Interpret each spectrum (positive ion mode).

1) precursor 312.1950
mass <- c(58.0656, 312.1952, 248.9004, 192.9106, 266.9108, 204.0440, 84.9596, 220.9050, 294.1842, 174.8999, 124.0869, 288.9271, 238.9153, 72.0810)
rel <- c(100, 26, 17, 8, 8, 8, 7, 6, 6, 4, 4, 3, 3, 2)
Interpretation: Tentative composition C20H26NO2+. Another ion of the same compound would help confirm this. (p = 0.78). Elutes at 210 s.

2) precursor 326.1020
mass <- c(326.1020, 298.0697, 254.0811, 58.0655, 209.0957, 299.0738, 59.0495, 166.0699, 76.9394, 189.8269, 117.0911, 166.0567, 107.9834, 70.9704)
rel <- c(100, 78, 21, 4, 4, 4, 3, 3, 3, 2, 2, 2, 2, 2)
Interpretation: Precursor loses C2H4 to 298.0697. Main product ions: 298.0697 C16H12NO5+, 254.0811 C15H12NO3+, 209.0957 C15H13O+, 58.0655 C3H8N+. Tentative composition C18H16NO5+. (p = 0.61). Elutes at 211 s.

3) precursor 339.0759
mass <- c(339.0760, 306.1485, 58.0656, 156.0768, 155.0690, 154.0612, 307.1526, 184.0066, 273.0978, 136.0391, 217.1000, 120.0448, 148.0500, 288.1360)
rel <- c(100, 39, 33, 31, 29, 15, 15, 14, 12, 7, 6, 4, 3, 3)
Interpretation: Main product ions: 156.0768 C6H10N3O2+, 154.0612 C6H8N3O2+, 58.0656 C3H8N+. Ion formula C13H15N4O5S+; adduct and structure open. Class: Benzene and substituted derivatives. (p = 0.95). Elutes at 217 s.

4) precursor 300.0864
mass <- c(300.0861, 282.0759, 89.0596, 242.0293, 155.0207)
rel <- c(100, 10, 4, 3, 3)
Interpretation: Precursor loses H2O to 282.0759. Tentative composition C16H14NO5+. (p = 0.66). Elutes at 218 s.

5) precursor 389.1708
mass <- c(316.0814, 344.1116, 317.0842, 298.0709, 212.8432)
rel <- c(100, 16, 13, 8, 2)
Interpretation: Precursor loses C2H7N to 344.1116. Fragments: 344.1116 C18H18NO6+, 316.0814 C16H14NO6+. Tentative composition C20H25N2O6+. (p = 0.55). Elutes at 233 s.

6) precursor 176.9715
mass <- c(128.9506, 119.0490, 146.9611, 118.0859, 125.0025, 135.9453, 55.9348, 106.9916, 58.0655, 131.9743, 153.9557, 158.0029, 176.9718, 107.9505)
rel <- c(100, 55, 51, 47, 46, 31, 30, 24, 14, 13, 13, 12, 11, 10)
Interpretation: Reads as iron adduct ion (FeC3H7NO4+). (p = 0.92). Elutes at 238 s.

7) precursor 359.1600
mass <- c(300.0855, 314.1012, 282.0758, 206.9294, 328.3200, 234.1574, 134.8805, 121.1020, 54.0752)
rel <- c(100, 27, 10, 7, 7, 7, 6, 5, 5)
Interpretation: Precursor loses C2H7N to 314.1012, C3H9N to 300.0855. Candidate ion formulas, none certain: C19H23N2O5+ 0.34. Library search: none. Elutes at 238 s.

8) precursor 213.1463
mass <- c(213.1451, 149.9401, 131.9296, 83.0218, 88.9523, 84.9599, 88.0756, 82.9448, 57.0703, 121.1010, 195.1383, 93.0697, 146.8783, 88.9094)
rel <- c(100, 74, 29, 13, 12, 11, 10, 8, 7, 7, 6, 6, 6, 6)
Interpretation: Formula: undetermined. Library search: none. Elutes at 242 s.

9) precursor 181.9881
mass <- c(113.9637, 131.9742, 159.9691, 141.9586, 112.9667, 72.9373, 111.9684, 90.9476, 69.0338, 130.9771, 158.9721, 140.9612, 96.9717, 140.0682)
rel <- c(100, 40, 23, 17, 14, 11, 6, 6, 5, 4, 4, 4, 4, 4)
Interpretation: Likely inorganic or metal-containing ion. (p = 0.80). Elutes at 243 s.

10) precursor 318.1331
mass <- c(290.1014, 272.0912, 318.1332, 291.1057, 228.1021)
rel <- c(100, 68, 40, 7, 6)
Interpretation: Precursor loses C2H4 to 290.1014, C2H6O to 272.0912. Fragments: 290.1014 C15H16NO5+, 272.0912 C15H14NO4+, 228.1021 C14H14NO2+. Tentative composition C17H20NO5+. (p = 0.58). Elutes at 247 s.

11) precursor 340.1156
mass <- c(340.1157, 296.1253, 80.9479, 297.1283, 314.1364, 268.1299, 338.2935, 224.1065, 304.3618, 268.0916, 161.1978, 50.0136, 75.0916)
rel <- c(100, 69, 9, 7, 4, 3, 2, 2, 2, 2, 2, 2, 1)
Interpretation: Precursor loses CO2 to 296.1253. Likely formula C17H19NO5 ([M+Na]+, ion C17H19NNaO5+). Another ion of the same compound would help confirm this. (p = 0.72). Elutes at 253 s.

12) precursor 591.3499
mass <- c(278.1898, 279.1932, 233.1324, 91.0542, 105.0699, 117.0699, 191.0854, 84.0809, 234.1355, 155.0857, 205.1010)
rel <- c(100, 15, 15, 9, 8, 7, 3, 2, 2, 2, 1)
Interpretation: Formula: undetermined. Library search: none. Elutes at 261 s.

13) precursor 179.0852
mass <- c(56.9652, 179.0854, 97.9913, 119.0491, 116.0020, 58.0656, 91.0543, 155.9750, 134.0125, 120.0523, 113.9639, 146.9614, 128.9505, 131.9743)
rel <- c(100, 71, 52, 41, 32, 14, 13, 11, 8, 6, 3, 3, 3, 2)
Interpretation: Formula: undetermined. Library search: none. Elutes at 262 s.

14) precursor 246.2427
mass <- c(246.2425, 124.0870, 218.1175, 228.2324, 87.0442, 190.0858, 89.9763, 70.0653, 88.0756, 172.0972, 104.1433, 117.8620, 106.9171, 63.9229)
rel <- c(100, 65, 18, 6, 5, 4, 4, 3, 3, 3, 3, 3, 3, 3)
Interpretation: Formula: undetermined. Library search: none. Elutes at 268 s.

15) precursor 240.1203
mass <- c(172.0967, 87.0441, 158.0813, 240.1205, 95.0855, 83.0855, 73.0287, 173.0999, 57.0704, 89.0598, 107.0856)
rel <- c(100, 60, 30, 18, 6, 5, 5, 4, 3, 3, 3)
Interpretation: Candidate ion formulas, none certain: C10H19NNaO4+ 0.10. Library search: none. Elutes at 294 s.

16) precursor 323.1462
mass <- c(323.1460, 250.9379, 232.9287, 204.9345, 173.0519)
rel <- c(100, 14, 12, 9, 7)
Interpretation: Tentative composition C15H24NaO6+. Another ion of the same compound would help confirm this. Elutes at 310 s.

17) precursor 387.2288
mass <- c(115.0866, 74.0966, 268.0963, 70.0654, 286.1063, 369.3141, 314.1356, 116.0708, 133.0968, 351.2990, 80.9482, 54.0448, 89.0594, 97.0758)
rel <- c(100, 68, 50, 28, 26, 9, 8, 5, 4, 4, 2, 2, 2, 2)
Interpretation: Candidate ion formulas, none certain: C22H31N2O4+ 0.22. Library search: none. Elutes at 323 s.

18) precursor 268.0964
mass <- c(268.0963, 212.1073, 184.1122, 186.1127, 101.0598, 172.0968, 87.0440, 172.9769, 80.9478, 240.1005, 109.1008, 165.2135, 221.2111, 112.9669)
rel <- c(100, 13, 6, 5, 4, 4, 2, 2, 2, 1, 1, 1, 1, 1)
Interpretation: Ion formula C16H14NO3+; adduct and structure open. Class: Coumarins and derivatives. A better scan would help confirm this. (p = 0.91). Elutes at 330 s.
Possible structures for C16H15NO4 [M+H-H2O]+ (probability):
Coumarin 343, O=C(O)c1cc2cc3c4c(c2oc1=O)CCCN4CCC3 0.30
something else 0.70

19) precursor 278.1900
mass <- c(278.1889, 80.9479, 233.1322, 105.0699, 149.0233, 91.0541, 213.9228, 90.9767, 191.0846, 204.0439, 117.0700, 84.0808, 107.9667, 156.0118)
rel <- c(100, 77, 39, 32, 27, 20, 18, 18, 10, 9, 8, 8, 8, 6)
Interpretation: Precursor loses C2H7N to 233.1322. Ion formula C20H24N+; adduct and structure open. Elutes at 335 s.

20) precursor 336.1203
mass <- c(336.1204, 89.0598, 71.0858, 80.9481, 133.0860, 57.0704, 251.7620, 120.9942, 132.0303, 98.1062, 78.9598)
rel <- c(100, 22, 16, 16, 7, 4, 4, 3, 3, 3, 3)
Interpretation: [M+Na]+ of C18H19NO4, probably Coumarin 314, CCOC(=O)c1cc2cc3c4c(c2oc1=O)CCCN4CCC3. Another ion of the same compound would help confirm this. (p = 0.89). Elutes at 360 s.

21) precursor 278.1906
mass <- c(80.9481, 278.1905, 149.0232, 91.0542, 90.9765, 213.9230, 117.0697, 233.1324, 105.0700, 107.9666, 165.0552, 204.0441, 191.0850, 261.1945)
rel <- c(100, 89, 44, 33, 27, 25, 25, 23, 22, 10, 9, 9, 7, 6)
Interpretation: Precursor loses C2H7N to 233.1324. Assigned ions: 233.1324 C18H17+, 191.0850 C15H11+, 117.0697 C9H9+, 105.0700 C8H9+, 91.0542 C7H7+. Ion formula C20H24N+; adduct and structure open. Much of the strong signal is not assigned to this ion. Elutes at 365 s.

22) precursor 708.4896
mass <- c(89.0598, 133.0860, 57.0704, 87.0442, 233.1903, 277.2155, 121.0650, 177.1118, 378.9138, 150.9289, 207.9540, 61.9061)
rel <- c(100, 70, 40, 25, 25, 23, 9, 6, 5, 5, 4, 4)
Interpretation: Fragments: 133.0860 C6H13O3+, 89.0598 C4H9O2+, 57.0704 C4H9+. [M+NH4]+ of C36H66O12, probably Octoxynol-11, CC(C)(C)CC(C)(C)c1ccc(OCCOCCOCCOCCOCCOCCOCCOCCOCCOCCOCCO)cc1. Class: Benzene and substituted derivatives. (p = 0.75). Elutes at 383 s.
Possible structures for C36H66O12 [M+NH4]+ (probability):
Octoxynol-11, CC(C)(C)CC(C)(C)c1ccc(OCCOCCOCCOCCOCCOCCOCCOCCOCCOCCOCCO)cc1 0.75
CCCCCCCCc1ccc(OCCOCCOCCOCCOCCOCCOCCOCCOCCOCCOCCO)cc1 0.03
something else 0.22

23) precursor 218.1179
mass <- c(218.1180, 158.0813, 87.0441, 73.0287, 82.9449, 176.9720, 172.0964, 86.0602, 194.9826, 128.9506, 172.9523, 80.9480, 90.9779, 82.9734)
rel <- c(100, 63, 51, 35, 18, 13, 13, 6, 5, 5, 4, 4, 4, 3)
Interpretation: Formula: undetermined. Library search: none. Elutes at 393 s.

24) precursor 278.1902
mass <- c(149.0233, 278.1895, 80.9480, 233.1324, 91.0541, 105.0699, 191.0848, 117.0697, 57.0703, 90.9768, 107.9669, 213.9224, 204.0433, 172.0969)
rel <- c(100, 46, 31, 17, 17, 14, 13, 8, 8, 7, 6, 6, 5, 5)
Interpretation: Precursor loses C2H7N to 233.1324. Ion formula C20H24N+; adduct and structure open. Much of the strong signal is not assigned to this ion. Elutes at 470 s.

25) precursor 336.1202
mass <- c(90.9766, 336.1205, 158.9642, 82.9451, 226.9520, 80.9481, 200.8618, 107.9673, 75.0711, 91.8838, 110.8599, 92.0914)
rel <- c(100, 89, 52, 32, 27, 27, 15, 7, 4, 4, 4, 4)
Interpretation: Ion formula C18H19NNaO4+; adduct and structure open. Another ion of the same compound would help confirm this. Much of the strong signal is not assigned to this ion. Elutes at 544 s.

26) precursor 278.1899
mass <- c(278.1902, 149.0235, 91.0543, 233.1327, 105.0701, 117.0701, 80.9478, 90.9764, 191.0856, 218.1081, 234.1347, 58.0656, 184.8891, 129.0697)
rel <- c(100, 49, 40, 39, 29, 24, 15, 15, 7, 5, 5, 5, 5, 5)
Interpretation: Precursor loses C2H7N to 233.1327. Ion formula C20H24N+; adduct and structure open. Class: Dibenzocycloheptenes. (p = 1.00). Elutes at 544 s.

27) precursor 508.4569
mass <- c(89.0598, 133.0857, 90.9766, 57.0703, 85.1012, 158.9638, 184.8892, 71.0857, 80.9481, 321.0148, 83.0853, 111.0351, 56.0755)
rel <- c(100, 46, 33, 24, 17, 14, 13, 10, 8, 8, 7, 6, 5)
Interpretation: Likely formula C28H58O6 ([M+NH4]+, ion C28H62NO6+). Class: Organooxygen compounds. (p = 0.89). Elutes at 545 s.
Possible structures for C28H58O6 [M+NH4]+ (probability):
2-[2-[2-[2-(2-octadecoxyethoxy)ethoxy]ethoxy]ethoxy]ethanol, CCCCCCCCCCCCCCCCCCOCCOCCOCCOCCOCCO 0.49
something else 0.51

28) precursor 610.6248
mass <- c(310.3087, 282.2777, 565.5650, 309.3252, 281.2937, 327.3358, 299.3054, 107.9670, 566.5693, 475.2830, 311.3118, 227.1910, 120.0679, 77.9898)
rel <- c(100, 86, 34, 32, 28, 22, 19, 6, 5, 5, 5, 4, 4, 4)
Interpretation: Precursor loses C2H7N to 565.5650. Candidate ion formulas, none certain: C38H80N3O2+ 0.71. Top candidate: [M+H]+ of C38H79N3O2. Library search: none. Elutes at 565 s.

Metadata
Acquired on: Q Exactive
Preparation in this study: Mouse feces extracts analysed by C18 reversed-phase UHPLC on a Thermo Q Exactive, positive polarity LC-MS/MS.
Run type: standard
Project: SEED - Fpr1
